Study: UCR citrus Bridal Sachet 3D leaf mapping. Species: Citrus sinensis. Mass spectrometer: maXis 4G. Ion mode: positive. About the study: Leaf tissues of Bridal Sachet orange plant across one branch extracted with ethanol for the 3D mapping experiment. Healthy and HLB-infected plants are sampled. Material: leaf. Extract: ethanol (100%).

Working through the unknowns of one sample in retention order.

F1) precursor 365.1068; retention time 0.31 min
115.0497 1% / 137.0323 1% / 145.0494 2% (C6H9O4+) / 160.0701 3% / 166.0853 1% / 171.0972 2% (C7H16NaO3+) / 175.1151 2% / 185.0386 9% / 194.1256 2% / 200.0444 2% / 200.9698 2% / 201.0738 2% / 203.0517 25% (C6H12NaO6+) / 221.0569 2% / 231.0840 3% / 232.0524 1% / 239.0742 2% (C8H15O8+) / 267.9080 2% / 273.0629 3% / 293.0829 2% / 322.1302 2% / 365.1078 100% (precursor).
-> Tentative composition C12H22NaO11+.

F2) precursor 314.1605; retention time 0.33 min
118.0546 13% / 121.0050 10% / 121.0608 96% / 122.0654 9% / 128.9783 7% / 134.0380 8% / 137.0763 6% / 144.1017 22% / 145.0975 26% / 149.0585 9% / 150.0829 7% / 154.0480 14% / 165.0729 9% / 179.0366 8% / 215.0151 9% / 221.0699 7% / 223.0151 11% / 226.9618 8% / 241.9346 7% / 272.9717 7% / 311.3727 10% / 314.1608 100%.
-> Composition C15H24NO6+; not identified further. A better scan would help confirm this. Much of the strong signal is not assigned to this ion.

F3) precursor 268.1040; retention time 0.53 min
117.0529 4% / 135.1159 3% / 136.0593 100% (C4H10NO4+) / 137.0627 8% / 165.0194 5% / 167.9599 3% / 184.9633 5% / 193.0428 4% / 194.9971 10% / 201.0789 6% / 209.0419 4% / 210.8934 3% / 227.0360 5% / 252.9218 5% / 268.1037 42% (precursor).
-> Likely Adenosine, Nc1ncnc2c1ncn2C1OC(CO)C(O)C1O (C10H13N5O4, [M+H]+). A better scan would help confirm this.
Candidates for C10H13N5O4 [M+H]+, with the chance of each: Adenosine, Nc1ncnc2c1ncn2C1OC(CO)C(O)C1O 70% | Nc1nncc2c1ncn2C1(O)C(O)COC1CO 3% | not listed 27%

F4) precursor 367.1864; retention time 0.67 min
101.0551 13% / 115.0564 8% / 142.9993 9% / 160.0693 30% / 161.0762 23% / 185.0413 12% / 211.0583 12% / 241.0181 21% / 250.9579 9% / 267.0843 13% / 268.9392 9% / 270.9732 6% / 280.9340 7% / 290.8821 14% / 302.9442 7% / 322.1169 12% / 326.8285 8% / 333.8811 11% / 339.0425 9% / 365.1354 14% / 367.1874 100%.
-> Composition C18H27N2O6+; not identified further. A better scan would help confirm this.

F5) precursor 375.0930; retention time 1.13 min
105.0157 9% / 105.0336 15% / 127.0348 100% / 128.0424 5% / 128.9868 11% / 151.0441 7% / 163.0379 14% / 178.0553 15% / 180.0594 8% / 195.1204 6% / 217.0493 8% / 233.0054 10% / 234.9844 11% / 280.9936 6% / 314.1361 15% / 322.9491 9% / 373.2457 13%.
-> Tentative composition C15H19O11+. A better scan would help confirm this. Much of the strong signal is not assigned to this ion.

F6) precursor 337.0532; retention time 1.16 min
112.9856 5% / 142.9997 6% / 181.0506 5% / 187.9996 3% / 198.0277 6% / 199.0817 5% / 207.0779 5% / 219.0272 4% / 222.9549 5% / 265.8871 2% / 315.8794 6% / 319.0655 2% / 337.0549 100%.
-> Composition C13H14NaO9+; not identified further. This ion alone may not settle the call.

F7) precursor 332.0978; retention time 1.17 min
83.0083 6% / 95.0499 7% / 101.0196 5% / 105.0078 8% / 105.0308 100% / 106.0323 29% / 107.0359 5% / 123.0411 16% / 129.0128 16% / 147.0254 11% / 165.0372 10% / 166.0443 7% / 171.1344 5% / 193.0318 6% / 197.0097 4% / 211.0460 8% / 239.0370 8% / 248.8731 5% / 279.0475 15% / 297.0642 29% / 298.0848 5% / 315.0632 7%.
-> Composition C13H18NO9+; not identified further. A better scan would help confirm this. Much of the strong signal is not assigned to this ion.

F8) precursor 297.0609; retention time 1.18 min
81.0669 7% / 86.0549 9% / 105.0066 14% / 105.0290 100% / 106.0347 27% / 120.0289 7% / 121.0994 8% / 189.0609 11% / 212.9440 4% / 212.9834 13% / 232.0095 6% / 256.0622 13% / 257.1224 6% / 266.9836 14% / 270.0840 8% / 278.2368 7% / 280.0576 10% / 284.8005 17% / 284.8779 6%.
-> Tentative composition C13H13O8+. A better scan would help confirm this. Much of the strong signal is not assigned to this ion.

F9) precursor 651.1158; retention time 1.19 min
139.0657 13% / 175.0465 15% / 244.9451 8% / 255.9863 8% / 259.0778 15% / 279.0522 10% (C6H15O12+) / 335.1356 10% (C14H23O9+) / 337.0547 100% / 338.0545 11% / 399.0557 10% / 434.0841 13% / 451.0789 5% / 459.4232 13% / 504.1239 12% / 510.9287 8% / 532.9443 6%.
-> Tentative composition C26H28NaO18+. A better scan would help confirm this.

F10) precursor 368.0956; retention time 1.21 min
85.0262 5% / 127.0439 6% / 132.0421 6% / 142.0515 4% / 145.0468 10% / 160.0398 12% (C9H6NO2+) / 162.0543 5% (C9H8NO2+) / 166.0820 3% / 169.1171 6% / 178.0502 8% (C9H8NO3+) / 206.0429 100% (C10H8NO4+) / 207.0544 10% / 251.0515 3% / 272.0244 4% / 278.0336 5% / 294.0279 5% / 303.0112 4% / 344.9116 6% / 359.0393 8%.
-> Tentative composition C16H18NO9+. A better scan would help confirm this.

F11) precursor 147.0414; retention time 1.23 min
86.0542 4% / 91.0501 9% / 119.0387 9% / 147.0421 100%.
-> Tentative composition C7H8NaO2+.

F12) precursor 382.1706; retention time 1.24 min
90.0492 16% / 124.0730 11% / 142.0815 9% / 147.0442 12% (C9H7O2+) / 159.0138 8% (C2H7O8+) / 167.0556 7% (C5H11O6+) / 183.0162 9% / 184.0941 15% / 192.0558 7% / 203.1052 10% (C13H15O2+) / 214.9713 7% / 220.1152 100% (C9H18NO5+) / 233.0283 8% / 260.9772 7% / 304.1384 10% (C13H22NO7+ (loss of C2H6O3)) / 305.8380 8% / 336.9493 8% / 344.0675 14% / 363.1219 9% / 370.8911 10% / 379.0630 9% / 380.0776 12%.
-> [M+H]+ of C15H27NO10; a weak lead is CC(C)(COC1OC(CO)C(O)C(O)C1O)C(O)C(=O)NCCC(=O)O or something close to it. A better scan would help confirm this.
Candidates for C15H27NO10 [M+H]+, with the chance of each: CC(C)(COC1OC(CO)C(O)C(O)C1O)C(O)C(=O)NCCC(=O)O 21% | not listed 79%

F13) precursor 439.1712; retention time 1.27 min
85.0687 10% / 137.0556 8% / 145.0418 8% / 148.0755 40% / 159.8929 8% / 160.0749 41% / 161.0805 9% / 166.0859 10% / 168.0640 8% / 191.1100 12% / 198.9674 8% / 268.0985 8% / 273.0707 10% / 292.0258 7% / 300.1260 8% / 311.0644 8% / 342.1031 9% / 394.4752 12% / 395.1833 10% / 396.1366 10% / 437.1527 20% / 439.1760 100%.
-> Formula candidates: C21H31N2O4S2+ (82% of fragment height). Neutral losses: CO2 to 395.1833.

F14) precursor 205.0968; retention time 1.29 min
118.0597 7% / 130.0645 6% (C9H8N+ indolylmethyl (quinolinium)) / 132.0775 17% / 140.0706 12% (C7H10NO2+ (loss of C4H3N)) / 143.0633 10% / 144.0774 13% / 146.0607 46% (C9H8NO+ (loss of C2H5NO)) / 146.9561 10% / 147.0502 5% / 147.0645 9% / 159.0840 15% / 160.0868 8% / 165.1256 5% / 167.0704 7% / 188.0706 100% (C11H10NO2+ (loss of NH3)) / 189.0706 8% / 190.9532 6% / 195.0814 8% / 205.1002 32%.
-> Likely Tryptophan, NC(Cc1c[nH]c2ccccc12)C(=O)O (C11H12N2O2, [M+H]+). A better scan would help confirm this.
Candidates for C11H12N2O2 [M+H]+, with the chance of each: Tryptophan, NC(Cc1c[nH]c2ccccc12)C(=O)O 87% | not listed 13%

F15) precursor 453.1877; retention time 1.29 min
107.0665 5% / 138.0176 5% (C6H4NO3+) / 157.0929 7% / 160.0735 31% (C10H10NO+) / 161.0944 7% (C11H13O+) / 187.0602 7% (C8H11O5+) / 188.0679 5% / 202.0917 5% / 226.0912 5% (C7H16NO7+) / 227.0786 7% / 235.1368 7% / 250.9912 5% / 254.9953 7% / 285.0652 5% / 290.1227 7% (C12H20NO7+) / 338.0654 5% / 338.9356 6% / 359.2492 5% / 362.1302 7% / 367.1916 6% / 399.0669 7% / 453.1899 100% (precursor).
-> Likely formula C21H28N2O9 ([M+H]+, ion C21H29N2O9+). A better scan would help confirm this.
Candidates for C21H28N2O9 [M+H]+, with the chance of each: CN(C)CCc1c[nH]c2ccc(OC3OC(COC(=O)CC(=O)O)C(O)C(O)C3O)cc12 (in silico) 10% | CN(C)CCc1c[nH]c2cccc(OC3OC(COC(=O)CC(=O)O)C(O)C(O)C3O)c12 (in silico) 5% | not listed 85%

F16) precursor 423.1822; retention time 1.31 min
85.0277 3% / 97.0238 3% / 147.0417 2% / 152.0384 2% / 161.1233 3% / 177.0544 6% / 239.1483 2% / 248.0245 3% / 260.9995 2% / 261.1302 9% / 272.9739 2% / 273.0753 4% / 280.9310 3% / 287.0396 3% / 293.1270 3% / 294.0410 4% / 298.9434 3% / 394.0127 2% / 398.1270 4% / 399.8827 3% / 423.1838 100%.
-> Composition C16H32NaO11+; not identified further. This ion alone may not settle the call.

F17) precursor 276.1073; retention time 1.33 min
83.0433 8% / 97.0245 5% / 112.0679 14% / 144.1008 100% (C7H14NO2+) / 148.0998 6% / 172.0956 9% (C8H14NO3+) / 173.9915 4% / 182.0267 9% / 190.1039 23% / 198.0520 10% / 209.0340 7% / 212.0943 7% / 214.8443 6% / 234.0918 14% / 240.0890 6% / 266.9016 9%.
-> Tentative composition C11H18NO7+.

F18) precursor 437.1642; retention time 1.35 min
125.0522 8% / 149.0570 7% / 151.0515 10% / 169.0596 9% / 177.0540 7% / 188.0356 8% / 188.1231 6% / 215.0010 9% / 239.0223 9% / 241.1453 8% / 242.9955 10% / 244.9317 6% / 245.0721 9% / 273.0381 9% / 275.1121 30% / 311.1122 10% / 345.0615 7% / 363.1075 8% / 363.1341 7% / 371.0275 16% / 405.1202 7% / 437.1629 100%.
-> Composition C16H30NaO12+; not identified further. This ion alone may not settle the call.

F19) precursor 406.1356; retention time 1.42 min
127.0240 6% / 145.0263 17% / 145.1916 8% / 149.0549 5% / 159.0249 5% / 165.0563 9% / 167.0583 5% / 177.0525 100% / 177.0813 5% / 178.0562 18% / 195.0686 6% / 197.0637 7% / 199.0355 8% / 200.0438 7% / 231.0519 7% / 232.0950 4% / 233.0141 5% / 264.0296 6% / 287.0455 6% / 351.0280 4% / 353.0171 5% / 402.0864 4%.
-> Not annotated.

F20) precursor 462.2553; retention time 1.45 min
89.0582 4% (C4H9O2+) / 133.0886 5% / 177.0554 11% (C10H9O3+) / 177.1122 5% (C8H17O4+) / 178.0558 3% / 265.1442 7% / 283.1762 100% / 284.1793 11% / 427.1951 4% / 462.2592 10%.
-> Composition C18H40NO12+; not identified further. Likely class: Organooxygen compounds. A better scan would help confirm this.

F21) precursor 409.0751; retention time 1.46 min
145.0257 3% (C7H6NaO2+) / 145.0469 6% (C4H10NaO4+) / 149.0571 9% (C7H10NaO2+) / 163.0613 3% / 174.9769 3% / 177.0311 4% (C11H6NaO+) / 177.0522 18% / 179.0554 5% / 197.0012 3% / 199.0367 26% / 215.0143 5% (C6H8NaO7+) / 233.0251 15% (C6H10NaO8+) / 245.0393 4% (C11H10NaO5+) / 245.9535 3% / 251.0052 3% / 253.9882 3% / 281.0943 3% / 304.0845 3% / 336.0266 4% / 352.1209 3% / 373.9888 3% / 409.0746 100% (precursor).
-> Likely O-Feruloylgalactaric acid, COc1cc(C=CC(=O)OC(C(=O)O)C(O)C(O)C(O)C(=O)O)ccc1O (C16H18O11, [M+Na]+). A better scan would help confirm this.
Candidates for C16H18O11 [M+Na]+, with the chance of each: O-Feruloylgalactaric acid, COc1cc(C=CC(=O)OC(C(=O)O)C(O)C(O)C(O)C(=O)O)ccc1O 80% | not listed 20%

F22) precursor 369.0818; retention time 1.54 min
97.0547 12% / 101.0502 16% / 127.0370 10% (C6H7O3+) / 130.0840 10% / 139.0041 11% / 147.0445 18% (C9H7O2+) / 163.1140 11% / 177.0533 100% (C10H9O3+) / 178.0478 11% / 178.9978 14% / 186.9923 10% / 197.0080 10% (C8H5O6+) / 215.0323 15% (C12H7O4+) / 227.1390 9% / 250.9928 14% / 288.9737 9% / 309.0172 10% / 334.1824 9% / 335.0213 13% / 354.1358 9% / 361.0843 11% / 369.0804 19% (precursor).
-> Likely formula C16H16O10 ([M+H]+, ion C16H17O10+). A better scan would help confirm this.
